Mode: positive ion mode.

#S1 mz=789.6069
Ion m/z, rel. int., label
184.0730, 100.00, C5H15NO4P+
185.0761, 27.29, 
186.0766, 14.94, 
424.1633, 9.71, 
584.5745, 8.12, C40H74NO+
514.9087, 7.89, 
677.2274, 7.73, 
241.8393, 6.84, 
247.2873, 6.66, 
61.0465, 5.93, 
63.9805, 5.73, 
-> Ion formula probably C43H86N2O8P+. Another ion of the same compound would help confirm this. (p = 0.61).

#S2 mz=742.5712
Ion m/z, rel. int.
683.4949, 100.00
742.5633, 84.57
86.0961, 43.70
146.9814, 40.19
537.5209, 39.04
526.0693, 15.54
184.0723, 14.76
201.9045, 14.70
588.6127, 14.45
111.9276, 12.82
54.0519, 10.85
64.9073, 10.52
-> Losses from the precursor: C3H9N to 683.4949. Candidate ion formulas, none certain: C40H82NNaO7P+ (60% of fragment height). If right, neutral C40H82NO7P, [M+Na]+. Assuming C40H82NNaO7P+: fragment formulas: 683.4949 C37H73NaO7P+, 537.5209 C35H69O3+, 146.9814 C2H5NaO4P+, 86.0961 C5H12N+.

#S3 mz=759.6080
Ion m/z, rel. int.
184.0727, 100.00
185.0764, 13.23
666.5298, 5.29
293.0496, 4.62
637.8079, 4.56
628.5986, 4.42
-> Ion formula probably C43H85NO7P+.

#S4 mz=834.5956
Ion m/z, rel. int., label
184.0719, 100.00, 
146.9810, 92.38, C2H5NaO4P+
651.5322, 73.05, 
435.6790, 56.35, 
612.1749, 56.15, 
572.7172, 55.03, 
-> Ion formula probably C46H86NNaO8P+. Class: Glycerophospholipids. Another ion of the same compound would help confirm this. (p = 0.84).

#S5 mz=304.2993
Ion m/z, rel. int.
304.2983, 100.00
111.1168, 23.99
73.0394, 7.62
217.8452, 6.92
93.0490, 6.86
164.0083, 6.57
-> Ion formula probably C21H38N+.

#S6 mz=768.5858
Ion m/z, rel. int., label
627.5320, 100.00, 
341.3036, 38.60, C21H41O3+
709.5088, 38.60, C39H75NaO7P+
768.5845, 21.57, precursor
184.0728, 13.43, 
86.0961, 13.13, C5H12N+
146.9813, 12.72, C2H5NaO4P+
563.5327, 12.57, C35H72NaO3+
203.1783, 5.60, C15H23+
683.1262, 5.35, 
81.0694, 4.97, C6H9+
71.0854, 4.71, C5H11+
719.5717, 4.50, 
413.1669, 4.37, 
674.0969, 4.20, 
-> Tentatively the lipid PC O-34:1 (C42H84NO7P, [M+Na]+). A better scan would help confirm this. (p = 0.65).

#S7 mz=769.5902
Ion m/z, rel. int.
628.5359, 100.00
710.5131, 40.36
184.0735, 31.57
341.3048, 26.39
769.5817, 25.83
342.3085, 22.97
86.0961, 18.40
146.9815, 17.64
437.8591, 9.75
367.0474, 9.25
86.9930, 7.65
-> Losses from the precursor: C3H9N to 710.5131.

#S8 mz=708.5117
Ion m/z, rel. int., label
607.3908, 100.00, C39H56ClO3+
551.3256, 68.21, C35H48ClO3+
662.3804, 43.04, 
120.9659, 39.31, 
218.9426, 35.16, 
150.9931, 31.71, C8H4ClO+
-> Ion formula probably C45H71ClNO3+. (p = 0.71).

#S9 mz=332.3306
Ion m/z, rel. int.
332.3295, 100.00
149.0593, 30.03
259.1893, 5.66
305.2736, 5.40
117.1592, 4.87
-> Ion formula probably C23H42N+.

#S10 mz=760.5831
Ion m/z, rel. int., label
184.0727, 100.00, C5H15NO4P+
760.5835, 6.05, precursor
-> Ion C42H83NO8P+, likely [M+H]+ of C42H82NO8P; structure open. A better scan would help confirm this. (p = 0.84).

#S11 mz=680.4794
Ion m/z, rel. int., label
607.3887, 100.00, C38H56O4P+
551.3268, 69.92, C34H48O4P+
663.4507, 65.09, C42H64O4P+
495.2641, 22.90, C30H40O4P+
615.4353, 4.31, 
-> Likely Tris(2,4-di-tert-butylphenyl)phosphate, CC(C)(C)c1ccc(OP(=O)(Oc2ccc(C(C)(C)C)cc2C(C)(C)C)Oc2ccc(C(C)(C)C)cc2C(C)(C)C)c(C(C)(C)C)c1 (C42H63O4P, [M+NH4]+). (p = 0.72).
Possible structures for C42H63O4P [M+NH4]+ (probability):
- Tris(2,4-di-tert-butylphenyl)phosphate, CC(C)(C)c1ccc(OP(=O)(Oc2ccc(C(C)(C)C)cc2C(C)(C)C)Oc2ccc(C(C)(C)C)cc2C(C)(C)C)c(C(C)(C)C)c1 (72%)
- tris(3,5-ditert-butylphenyl) phosphate, CC(C)(C)c1cc(OP(=O)(Oc2cc(C(C)(C)C)cc(C(C)(C)C)c2)Oc2cc(C(C)(C)C)cc(C(C)(C)C)c2)cc(C(C)(C)C)c1 (4%)
- none of these (24%)

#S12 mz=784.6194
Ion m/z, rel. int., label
184.0727, 100.00, C5H15NO4P+
-> Ion formula probably C45H87NO7P+. (p = 0.80).

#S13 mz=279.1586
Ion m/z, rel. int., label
149.0229, 100.00, C8H5O3+
57.0700, 22.66, C4H9+
-> Tentatively Dibutyl phthalate, CCCCOC(=O)c1ccccc1C(=O)OCCCC or a related isomer (C16H22O4, [M+H]+). (p = 0.55).
Possible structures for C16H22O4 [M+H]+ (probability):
- Dibutyl phthalate, CCCCOC(=O)c1ccccc1C(=O)OCCCC (55%)
- Diisobutyl phthalate, CC(C)COC(=O)c1ccccc1C(=O)OCC(C)C (11%)
- none of these (34%)

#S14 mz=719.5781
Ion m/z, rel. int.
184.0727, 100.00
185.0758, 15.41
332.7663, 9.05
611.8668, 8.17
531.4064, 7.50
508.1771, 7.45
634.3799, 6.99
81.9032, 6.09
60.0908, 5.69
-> Probably PC O-32:1, C40H80NO7P, as [M+H]+. What was isolated is the M+1 isotope of that ion. (p = 0.88).

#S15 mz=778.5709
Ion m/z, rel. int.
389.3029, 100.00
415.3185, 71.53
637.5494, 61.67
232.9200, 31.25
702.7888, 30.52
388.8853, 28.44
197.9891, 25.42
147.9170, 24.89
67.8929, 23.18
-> Ion formula probably C45H81NO7P+. A better scan would help confirm this.

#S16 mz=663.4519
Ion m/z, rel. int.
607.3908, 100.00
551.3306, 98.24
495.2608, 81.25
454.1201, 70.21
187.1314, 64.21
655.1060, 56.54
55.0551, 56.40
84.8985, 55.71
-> [M+H]+ of C42H63O4P; best candidate, uncertain: Tris(2,4-di-tert-butylphenyl)phosphate, CC(C)(C)c1ccc(OP(=O)(Oc2ccc(C(C)(C)C)cc2C(C)(C)C)Oc2ccc(C(C)(C)C)cc2C(C)(C)C)c(C(C)(C)C)c1.

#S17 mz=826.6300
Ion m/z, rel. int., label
184.0727, 100.00, C5H15NO4P+
800.0924, 10.60, 
665.3727, 9.55, 
76.0616, 9.47, 
128.1569, 7.90, 
-> Ion formula probably C47H89NO8P+. (p = 0.82).

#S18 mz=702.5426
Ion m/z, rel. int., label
339.2879, 100.00, C21H39O3+
313.2706, 44.02, 
364.2581, 18.84, C18H39NO4P+
561.5219, 11.30, C37H69O3+
456.4786, 11.29, 
390.2755, 10.71, C20H41NO4P+
314.0035, 10.38, 
650.2850, 9.99, 
158.1772, 9.93, 
397.9995, 9.77, 
190.1896, 9.19, 
301.2857, 8.91, 
117.9546, 8.63, 
94.0105, 7.89, 
-> Ion C39H77NO7P+, likely [M+H]+ of C39H76NO7P; structure open. Class: Glycerophospholipids. A better scan would help confirm this. (p = 0.90).

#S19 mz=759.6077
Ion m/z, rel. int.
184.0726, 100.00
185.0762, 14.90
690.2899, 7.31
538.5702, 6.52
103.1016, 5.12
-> Ion formula probably C43H85NO7P+.

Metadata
Source: Homo sapiens
Mass spectrometer: Thermo Q Exactive Orbitrap
Run details: strain: CWR22res; genotype: empty vector control; extract: butanol-methanol 1:1; material: prostate cancer cells; chromatography: Reversed phase; Acquity CSH C18 (100 x 2.1mm, 1.7um); condition: CWR22res_EV
Dataset: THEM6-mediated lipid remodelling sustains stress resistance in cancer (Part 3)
